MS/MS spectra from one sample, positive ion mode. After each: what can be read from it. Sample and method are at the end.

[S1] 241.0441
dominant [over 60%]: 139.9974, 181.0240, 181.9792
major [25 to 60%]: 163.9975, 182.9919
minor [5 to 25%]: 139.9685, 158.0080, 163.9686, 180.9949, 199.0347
Mass differences fit C2H2O to 199.0347, C2H4O2 to 181.0240. Elutes at 78.9 min.

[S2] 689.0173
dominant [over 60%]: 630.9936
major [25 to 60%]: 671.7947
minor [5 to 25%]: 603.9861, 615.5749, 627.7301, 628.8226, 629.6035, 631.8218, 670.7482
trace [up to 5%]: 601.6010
Likely inorganic or metal-containing ion. (p = 0.65). Elutes at 81.4 min.

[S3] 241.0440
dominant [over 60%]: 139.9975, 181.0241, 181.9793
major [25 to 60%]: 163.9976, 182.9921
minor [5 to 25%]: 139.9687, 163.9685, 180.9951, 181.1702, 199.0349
Mass differences fit C2H2O to 199.0349, C2H4O2 to 181.0241. Elutes at 83.4 min.

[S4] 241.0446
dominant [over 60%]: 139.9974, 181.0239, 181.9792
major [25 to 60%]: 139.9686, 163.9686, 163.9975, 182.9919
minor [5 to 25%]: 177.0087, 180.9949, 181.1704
Mass differences fit C2H4O2 to 181.0239. Elutes at 84.6 min.

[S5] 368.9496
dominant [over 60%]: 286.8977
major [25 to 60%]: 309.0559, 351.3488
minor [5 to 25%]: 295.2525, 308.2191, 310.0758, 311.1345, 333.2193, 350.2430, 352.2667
Ion formula probably C11H9BrF3N2O2S+. Some main peaks are unassigned, so the spectrum may be mixed. Elutes at 85.7 min.

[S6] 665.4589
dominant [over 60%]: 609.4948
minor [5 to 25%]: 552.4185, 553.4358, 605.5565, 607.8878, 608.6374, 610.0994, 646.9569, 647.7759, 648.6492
Ion formula probably C42H64O4P+. The selected precursor is its M+2 isotope peak. Elutes at 89.6 min.

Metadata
Source: Homo sapiens
Acquired on: LTQ Orbitrap Velos
Preparation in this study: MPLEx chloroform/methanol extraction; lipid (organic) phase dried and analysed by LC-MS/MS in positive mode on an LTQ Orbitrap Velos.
Time: 12 hours
Treatment: MERS-CoV delta16 mutant infection
Method: lipidomics, positive mode
Material: Calu-3 2B4 cells
Title: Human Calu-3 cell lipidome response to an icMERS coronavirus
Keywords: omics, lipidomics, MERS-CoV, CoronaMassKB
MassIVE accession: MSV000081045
